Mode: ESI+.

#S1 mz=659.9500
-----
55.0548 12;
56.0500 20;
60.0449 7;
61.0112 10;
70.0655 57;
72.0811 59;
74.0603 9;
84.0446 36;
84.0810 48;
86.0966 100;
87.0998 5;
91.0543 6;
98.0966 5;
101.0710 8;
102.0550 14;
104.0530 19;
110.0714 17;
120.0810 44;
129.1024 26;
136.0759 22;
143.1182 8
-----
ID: Small ions: 143.1182 C7H15N2O+, 136.0759 C8H10NO+, 129.1024 C6H13N2O+, 120.0810 C8H10N+, 110.0714 C5H8N3+, 102.0550 C4H8NO2+, 101.0710 C4H9N2O+, 91.0543 C7H7+, 86.0966 C5H12N+, 84.0810 C5H10N+, 84.0446 C4H6NO+, 74.0603 C3H8NO+, 72.0811 C4H10N+, 70.0655 C4H8N+, 60.0449 C2H6NO+, 56.0500 C3H6N+, 55.0548 C4H7+. Elutes at 301 s.

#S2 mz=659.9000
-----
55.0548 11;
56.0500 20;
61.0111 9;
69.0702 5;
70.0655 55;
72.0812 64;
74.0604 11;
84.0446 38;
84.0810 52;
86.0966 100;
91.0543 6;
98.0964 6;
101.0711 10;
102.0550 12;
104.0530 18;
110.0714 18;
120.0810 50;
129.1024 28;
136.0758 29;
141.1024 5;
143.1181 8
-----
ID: Small ions: 143.1181 C7H15N2O+, 136.0758 C8H10NO+, 129.1024 C6H13N2O+, 120.0810 C8H10N+, 110.0714 C5H8N3+, 102.0550 C4H8NO2+, 101.0711 C4H9N2O+, 98.0964 C6H12N+, 91.0543 C7H7+, 86.0966 C5H12N+, 84.0810 C5H10N+, 84.0446 C4H6NO+, 74.0604 C3H8NO+, 72.0812 C4H10N+, 70.0655 C4H8N+, 56.0500 C3H6N+, 55.0548 C4H7+. Elutes at 302 s.

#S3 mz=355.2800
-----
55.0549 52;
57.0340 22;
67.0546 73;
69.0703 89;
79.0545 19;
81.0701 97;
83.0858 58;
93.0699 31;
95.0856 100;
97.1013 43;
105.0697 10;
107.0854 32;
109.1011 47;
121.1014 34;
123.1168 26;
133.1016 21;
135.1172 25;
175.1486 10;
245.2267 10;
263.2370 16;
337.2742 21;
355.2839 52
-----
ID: Small ions: 135.1172 C10H15+, 133.1016 C10H13+, 123.1168 C9H15+, 121.1014 C9H13+, 109.1011 C8H13+, 107.0854 C8H11+, 105.0697 C8H9+, 97.1013 C7H13+, 95.0856 C7H11+, 93.0699 C7H9+, 83.0858 C6H11+, 81.0701 C6H9+, 79.0545 C6H7+, 69.0703 C5H9+, 67.0546 C5H7+, 57.0340 C3H5O+, 55.0549 C4H7+. Elutes at 353 s.

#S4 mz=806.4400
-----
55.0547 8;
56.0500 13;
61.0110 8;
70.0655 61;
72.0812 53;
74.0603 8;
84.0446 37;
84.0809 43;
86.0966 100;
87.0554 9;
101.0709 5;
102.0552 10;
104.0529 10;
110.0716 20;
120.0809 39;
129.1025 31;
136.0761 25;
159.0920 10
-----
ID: Small ions: 159.0920 C10H11N2+, 136.0761 C8H10NO+, 129.1025 C6H13N2O+, 120.0809 C8H10N+, 110.0716 C5H8N3+, 102.0552 C4H8NO2+, 87.0554 C3H7N2O+, 86.0966 C5H12N+, 84.0809 C5H10N+, 84.0446 C4H6NO+, 74.0603 C3H8NO+, 72.0812 C4H10N+, 70.0655 C4H8N+, 56.0500 C3H6N+, 55.0547 C4H7+. Elutes at 308 s.

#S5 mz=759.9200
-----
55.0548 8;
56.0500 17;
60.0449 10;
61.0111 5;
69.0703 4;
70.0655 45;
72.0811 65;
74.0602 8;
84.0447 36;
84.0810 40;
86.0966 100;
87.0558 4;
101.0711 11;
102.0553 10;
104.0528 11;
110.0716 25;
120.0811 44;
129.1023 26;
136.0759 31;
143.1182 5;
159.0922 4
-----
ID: Small ions: 136.0759 C8H10NO+, 129.1023 C6H13N2O+, 120.0811 C8H10N+, 110.0716 C5H8N3+, 102.0553 C4H8NO2+, 101.0711 C4H9N2O+, 86.0966 C5H12N+, 84.0810 C5H10N+, 84.0447 C4H6NO+, 74.0602 C3H8NO+, 72.0811 C4H10N+, 70.0655 C4H8N+, 60.0449 C2H6NO+, 56.0500 C3H6N+, 55.0548 C4H7+. Elutes at 320 s.

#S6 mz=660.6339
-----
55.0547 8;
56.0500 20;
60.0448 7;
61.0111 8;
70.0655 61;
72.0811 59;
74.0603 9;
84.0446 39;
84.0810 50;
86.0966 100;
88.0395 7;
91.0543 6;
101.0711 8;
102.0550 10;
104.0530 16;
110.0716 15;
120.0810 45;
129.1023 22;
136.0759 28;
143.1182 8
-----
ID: Small ions: 143.1182 C7H15N2O+, 136.0759 C8H10NO+, 129.1023 C6H13N2O+, 120.0810 C8H10N+, 110.0716 C5H8N3+, 102.0550 C4H8NO2+, 101.0711 C4H9N2O+, 91.0543 C7H7+, 88.0395 C3H6NO2+, 86.0966 C5H12N+, 84.0810 C5H10N+, 84.0446 C4H6NO+, 74.0603 C3H8NO+, 72.0811 C4H10N+, 70.0655 C4H8N+, 60.0448 C2H6NO+, 56.0500 C3H6N+, 55.0547 C4H7+. Elutes at 318 s.

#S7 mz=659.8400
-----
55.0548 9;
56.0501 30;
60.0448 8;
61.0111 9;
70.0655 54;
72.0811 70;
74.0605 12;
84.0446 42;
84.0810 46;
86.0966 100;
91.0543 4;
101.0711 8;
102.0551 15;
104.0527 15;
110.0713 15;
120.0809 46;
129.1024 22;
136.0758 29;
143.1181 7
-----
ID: Small ions: 143.1181 C7H15N2O+, 136.0758 C8H10NO+, 129.1024 C6H13N2O+, 120.0809 C8H10N+, 110.0713 C5H8N3+, 102.0551 C4H8NO2+, 101.0711 C4H9N2O+, 86.0966 C5H12N+, 84.0810 C5H10N+, 84.0446 C4H6NO+, 74.0605 C3H8NO+, 72.0811 C4H10N+, 70.0655 C4H8N+, 60.0448 C2H6NO+, 56.0501 C3H6N+, 55.0548 C4H7+. Elutes at 315 s.

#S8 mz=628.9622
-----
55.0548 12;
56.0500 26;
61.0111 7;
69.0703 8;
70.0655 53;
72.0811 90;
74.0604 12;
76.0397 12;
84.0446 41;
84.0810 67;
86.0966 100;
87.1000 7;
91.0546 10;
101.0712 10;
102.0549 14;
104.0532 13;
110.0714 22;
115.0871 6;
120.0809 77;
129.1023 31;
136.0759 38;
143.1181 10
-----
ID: Small ions: 143.1181 C7H15N2O+, 136.0759 C8H10NO+, 129.1023 C6H13N2O+, 120.0809 C8H10N+, 115.0871 C5H11N2O+, 110.0714 C5H8N3+, 102.0549 C4H8NO2+, 101.0712 C4H9N2O+, 91.0546 C7H7+, 86.0966 C5H12N+, 84.0810 C5H10N+, 84.0446 C4H6NO+, 76.0397 C2H6NO2+, 74.0604 C3H8NO+, 72.0811 C4H10N+, 70.0655 C4H8N+, 69.0703 C5H9+, 56.0500 C3H6N+, 55.0548 C4H7+. Elutes at 316 s.

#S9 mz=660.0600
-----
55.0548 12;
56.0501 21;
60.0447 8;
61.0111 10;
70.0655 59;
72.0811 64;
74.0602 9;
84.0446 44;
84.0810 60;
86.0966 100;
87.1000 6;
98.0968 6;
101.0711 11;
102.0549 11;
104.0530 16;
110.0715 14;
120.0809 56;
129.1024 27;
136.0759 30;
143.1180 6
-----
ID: Small ions: 143.1180 C7H15N2O+, 136.0759 C8H10NO+, 129.1024 C6H13N2O+, 120.0809 C8H10N+, 110.0715 C5H8N3+, 102.0549 C4H8NO2+, 101.0711 C4H9N2O+, 98.0968 C6H12N+, 86.0966 C5H12N+, 84.0810 C5H10N+, 84.0446 C4H6NO+, 74.0602 C3H8NO+, 72.0811 C4H10N+, 70.0655 C4H8N+, 60.0447 C2H6NO+, 56.0501 C3H6N+, 55.0548 C4H7+. Elutes at 313 s.

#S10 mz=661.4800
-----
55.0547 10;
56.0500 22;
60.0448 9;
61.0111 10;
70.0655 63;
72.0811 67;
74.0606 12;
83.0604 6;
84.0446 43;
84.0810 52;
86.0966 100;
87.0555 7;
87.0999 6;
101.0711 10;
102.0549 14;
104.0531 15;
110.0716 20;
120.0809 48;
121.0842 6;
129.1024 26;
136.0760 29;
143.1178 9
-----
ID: Tentative formulas, best first: C38H65N2O7+ (score 0.27, explains 86%). Small ions: 143.1178 C7H15N2O+, 136.0760 C8H10NO+, 129.1024 C6H13N2O+, 120.0809 C8H10N+, 110.0716 C5H8N3+, 102.0549 C4H8NO2+, 101.0711 C4H9N2O+, 87.0555 C3H7N2O+, 86.0966 C5H12N+, 84.0810 C5H10N+, 84.0446 C4H6NO+, 83.0604 C4H7N2+, 74.0606 C3H8NO+, 72.0811 C4H10N+, 70.0655 C4H8N+, 60.0448 C2H6NO+, 56.0500 C3H6N+, 55.0547 C4H7+. Elutes at 299 s.

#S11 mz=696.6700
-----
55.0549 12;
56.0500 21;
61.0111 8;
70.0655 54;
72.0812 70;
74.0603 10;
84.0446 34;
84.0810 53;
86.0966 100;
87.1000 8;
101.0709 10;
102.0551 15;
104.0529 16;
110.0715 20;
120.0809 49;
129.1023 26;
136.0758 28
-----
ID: Small ions: 136.0758 C8H10NO+, 129.1023 C6H13N2O+, 120.0809 C8H10N+, 110.0715 C5H8N3+, 102.0551 C4H8NO2+, 101.0709 C4H9N2O+, 86.0966 C5H12N+, 84.0810 C5H10N+, 84.0446 C4H6NO+, 74.0603 C3H8NO+, 72.0812 C4H10N+, 70.0655 C4H8N+, 56.0500 C3H6N+, 55.0549 C4H7+. Elutes at 323 s.

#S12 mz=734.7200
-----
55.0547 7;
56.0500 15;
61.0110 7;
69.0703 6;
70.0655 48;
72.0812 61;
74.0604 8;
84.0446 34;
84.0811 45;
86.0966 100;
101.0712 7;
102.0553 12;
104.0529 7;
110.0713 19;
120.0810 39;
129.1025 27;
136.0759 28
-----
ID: Tentative formulas, best first: C51H92NO+ (score 0.25, explains 74%). Small ions: 136.0759 C8H10NO+, 129.1025 C6H13N2O+, 120.0810 C8H10N+, 110.0713 C5H8N3+, 102.0553 C4H8NO2+, 101.0712 C4H9N2O+, 86.0966 C5H12N+, 84.0811 C5H10N+, 84.0446 C4H6NO+, 74.0604 C3H8NO+, 72.0812 C4H10N+, 70.0655 C4H8N+, 69.0703 C5H9+, 56.0500 C3H6N+, 55.0547 C4H7+. Elutes at 309 s.

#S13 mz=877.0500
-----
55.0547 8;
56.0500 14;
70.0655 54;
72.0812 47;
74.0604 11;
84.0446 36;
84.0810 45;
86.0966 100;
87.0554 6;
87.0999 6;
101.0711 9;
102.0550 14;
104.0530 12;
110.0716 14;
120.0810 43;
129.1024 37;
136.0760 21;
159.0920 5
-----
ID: Small ions: 136.0760 C8H10NO+, 129.1024 C6H13N2O+, 120.0810 C8H10N+, 110.0716 C5H8N3+, 102.0550 C4H8NO2+, 101.0711 C4H9N2O+, 87.0554 C3H7N2O+, 86.0966 C5H12N+, 84.0810 C5H10N+, 84.0446 C4H6NO+, 74.0604 C3H8NO+, 72.0812 C4H10N+, 70.0655 C4H8N+, 56.0500 C3H6N+, 55.0547 C4H7+. Elutes at 310 s.

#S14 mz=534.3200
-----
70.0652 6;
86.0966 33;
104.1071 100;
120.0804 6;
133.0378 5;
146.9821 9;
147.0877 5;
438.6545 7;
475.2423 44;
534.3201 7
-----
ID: A weak lead: LPC 16:0;O, C24H50NO8P, [M+Na]+. Confidence 0.95. Elutes at 344 s.
Peak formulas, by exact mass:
  m/z 534.3201 C24H50NNaO8P+ precursor
  m/z 475.2423 C21H41NaO8P+ loss of C3H9N
  m/z 146.9821 C2H5NaO4P+
  m/z 120.0804 C8H10N+
  m/z 104.1071 C5H14NO+
  m/z 86.0966 C5H12N+
  m/z 70.0652 C4H8N+

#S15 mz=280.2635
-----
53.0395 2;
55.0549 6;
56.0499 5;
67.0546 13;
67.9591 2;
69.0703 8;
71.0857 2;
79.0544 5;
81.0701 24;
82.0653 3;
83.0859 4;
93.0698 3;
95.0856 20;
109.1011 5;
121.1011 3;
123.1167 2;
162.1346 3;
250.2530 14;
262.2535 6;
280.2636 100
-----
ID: A weak lead: SPB 18:2;O2, C18H35NO2, [M+H-H2O]+. Confidence 0.66. Elutes at 323 s.
Peak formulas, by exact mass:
  m/z 280.2636 C18H34NO+ precursor
  m/z 262.2535 C18H32N+ loss of H2O
  m/z 250.2530 C17H32N+ loss of CH2O
  m/z 123.1167 C9H15+ loss of C9H19NO
  m/z 121.1011 C9H13+ loss of C9H21NO
  m/z 109.1011 C8H13+ loss of C10H21NO
  m/z 95.0856 C7H11+ loss of C11H23NO
  m/z 93.0698 C7H9+ loss of C11H25NO
  m/z 83.0859 C6H11+ loss of C12H23NO
  m/z 82.0653 C5H8N+ loss of C13H26O
  m/z 81.0701 C6H9+ loss of C12H25NO
  m/z 79.0544 C6H7+
  m/z 71.0857 C5H11+
  m/z 69.0703 C5H9+
  m/z 67.0546 C5H7+
  m/z 56.0499 C3H6N+
  m/z 55.0549 C4H7+
  m/z 53.0395 C4H5+

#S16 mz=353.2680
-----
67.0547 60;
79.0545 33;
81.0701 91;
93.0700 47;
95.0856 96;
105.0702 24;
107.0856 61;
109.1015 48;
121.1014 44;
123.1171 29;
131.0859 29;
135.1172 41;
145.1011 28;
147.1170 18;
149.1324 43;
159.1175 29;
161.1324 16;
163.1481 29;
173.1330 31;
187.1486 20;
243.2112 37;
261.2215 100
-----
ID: A weak lead: MG 18:3, C21H36O4, [M+H]+. Confidence 0.57. Elutes at 348 s.
Peak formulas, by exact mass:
  m/z 261.2215 C18H29O+ loss of C3H8O3
  m/z 243.2112 C18H27+ loss of C3H10O4
  m/z 187.1486 C14H19+ loss of C7H18O4
  m/z 173.1330 C13H17+ loss of C8H20O4
  m/z 163.1481 C12H19+ loss of C9H18O4
  m/z 161.1324 C12H17+ loss of C9H20O4
  m/z 159.1175 C12H15+ loss of C9H22O4
  m/z 149.1324 C11H17+
  m/z 147.1170 C11H15+
  m/z 145.1011 C11H13+
  m/z 135.1172 C10H15+
  m/z 131.0859 C10H11+
  m/z 123.1171 C9H15+
  m/z 121.1014 C9H13+
  m/z 109.1015 C8H13+
  m/z 107.0856 C8H11+
  m/z 105.0702 C8H9+
  m/z 95.0856 C7H11+
  m/z 93.0700 C7H9+
  m/z 81.0701 C6H9+
  m/z 79.0545 C6H7+
  m/z 67.0547 C5H7+

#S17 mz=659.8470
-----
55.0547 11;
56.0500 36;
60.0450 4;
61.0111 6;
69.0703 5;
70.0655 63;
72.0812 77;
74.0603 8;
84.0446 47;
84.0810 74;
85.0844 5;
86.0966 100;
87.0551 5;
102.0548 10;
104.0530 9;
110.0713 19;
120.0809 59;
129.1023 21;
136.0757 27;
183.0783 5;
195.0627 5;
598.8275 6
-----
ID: Small ions: 136.0757 C8H10NO+, 129.1023 C6H13N2O+, 120.0809 C8H10N+, 110.0713 C5H8N3+, 102.0548 C4H8NO2+, 86.0966 C5H12N+, 84.0810 C5H10N+, 84.0446 C4H6NO+, 74.0603 C3H8NO+, 72.0812 C4H10N+, 70.0655 C4H8N+, 56.0500 C3H6N+, 55.0547 C4H7+. Elutes at 351 s.

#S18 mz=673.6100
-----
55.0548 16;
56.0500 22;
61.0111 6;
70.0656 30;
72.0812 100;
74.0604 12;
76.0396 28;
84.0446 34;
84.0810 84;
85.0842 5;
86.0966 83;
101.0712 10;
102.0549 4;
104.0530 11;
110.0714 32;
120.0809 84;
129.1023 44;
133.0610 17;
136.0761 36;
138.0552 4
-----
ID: Tentative formulas, best first: C39H81N2O6+ (score 0.56, explains 87%). Assuming C39H81N2O6+: fragment formulas: 138.0552 C7H8NO2+, 136.0761 C8H10NO+, 133.0610 C4H9N2O3+, 129.1023 C6H13N2O+, 120.0809 C8H10N+, 102.0549 C4H8NO2+, 101.0712 C4H9N2O+, 86.0966 C5H12N+, 84.0810 C5H10N+, 84.0446 C4H6NO+, 76.0396 C2H6NO2+, 74.0604 C3H8NO+, 72.0812 C4H10N+, 70.0656 C4H8N+, 56.0500 C3H6N+, 55.0548 C4H7+. Elutes at 334 s.

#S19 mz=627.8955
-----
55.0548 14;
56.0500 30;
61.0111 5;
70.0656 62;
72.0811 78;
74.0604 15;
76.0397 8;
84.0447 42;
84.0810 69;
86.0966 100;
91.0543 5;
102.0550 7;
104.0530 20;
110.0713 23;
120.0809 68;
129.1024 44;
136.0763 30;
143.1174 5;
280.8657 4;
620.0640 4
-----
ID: Small ions: 136.0763 C8H10NO+, 129.1024 C6H13N2O+, 120.0809 C8H10N+, 110.0713 C5H8N3+, 102.0550 C4H8NO2+, 86.0966 C5H12N+, 84.0810 C5H10N+, 84.0447 C4H6NO+, 76.0397 C2H6NO2+, 74.0604 C3H8NO+, 72.0811 C4H10N+, 70.0656 C4H8N+, 56.0500 C3H6N+, 55.0548 C4H7+. Elutes at 344 s.

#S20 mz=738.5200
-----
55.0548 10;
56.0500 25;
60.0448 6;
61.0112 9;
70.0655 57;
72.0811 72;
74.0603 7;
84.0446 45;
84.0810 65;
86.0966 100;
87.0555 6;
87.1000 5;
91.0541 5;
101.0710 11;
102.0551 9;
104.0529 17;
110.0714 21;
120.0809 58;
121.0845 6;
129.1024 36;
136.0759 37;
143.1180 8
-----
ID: Small ions: 143.1180 C7H15N2O+, 136.0759 C8H10NO+, 129.1024 C6H13N2O+, 120.0809 C8H10N+, 110.0714 C5H8N3+, 102.0551 C4H8NO2+, 101.0710 C4H9N2O+, 87.0555 C3H7N2O+, 86.0966 C5H12N+, 84.0810 C5H10N+, 84.0446 C4H6NO+, 74.0603 C3H8NO+, 72.0811 C4H10N+, 70.0655 C4H8N+, 60.0448 C2H6NO+, 56.0500 C3H6N+, 55.0548 C4H7+. Elutes at 303 s.

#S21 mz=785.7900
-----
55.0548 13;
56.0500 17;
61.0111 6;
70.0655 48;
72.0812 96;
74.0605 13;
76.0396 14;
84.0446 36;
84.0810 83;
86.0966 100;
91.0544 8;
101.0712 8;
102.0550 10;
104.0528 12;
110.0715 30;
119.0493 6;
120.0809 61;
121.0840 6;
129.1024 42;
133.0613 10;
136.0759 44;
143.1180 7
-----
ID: Small ions: 143.1180 C7H15N2O+, 136.0759 C8H10NO+, 129.1024 C6H13N2O+, 120.0809 C8H10N+, 110.0715 C5H8N3+, 102.0550 C4H8NO2+, 101.0712 C4H9N2O+, 91.0544 C7H7+, 86.0966 C5H12N+, 84.0810 C5H10N+, 84.0446 C4H6NO+, 76.0396 C2H6NO2+, 74.0605 C3H8NO+, 72.0812 C4H10N+, 70.0655 C4H8N+, 56.0500 C3H6N+, 55.0548 C4H7+. Elutes at 319 s.

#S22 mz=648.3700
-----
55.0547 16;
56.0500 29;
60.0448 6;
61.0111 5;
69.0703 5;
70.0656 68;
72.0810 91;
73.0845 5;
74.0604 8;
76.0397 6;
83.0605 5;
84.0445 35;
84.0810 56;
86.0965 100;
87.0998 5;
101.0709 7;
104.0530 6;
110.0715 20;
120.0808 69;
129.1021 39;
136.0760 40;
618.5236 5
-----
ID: Tentative formulas, best first: C30H54N3O12+ (score 0.08, explains 91%). Small ions: 136.0760 C8H10NO+, 129.1021 C6H13N2O+, 120.0808 C8H10N+, 110.0715 C5H8N3+, 101.0709 C4H9N2O+, 86.0965 C5H12N+, 84.0810 C5H10N+, 84.0445 C4H6NO+, 76.0397 C2H6NO2+, 74.0604 C3H8NO+, 72.0810 C4H10N+, 70.0656 C4H8N+, 60.0448 C2H6NO+, 56.0500 C3H6N+, 55.0547 C4H7+. Elutes at 324 s.

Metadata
Species: Mus musculus
Instrument: Q Exactive
Run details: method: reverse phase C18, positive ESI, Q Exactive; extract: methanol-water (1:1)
Data set: ABX 3D Mouse Plates 1-16
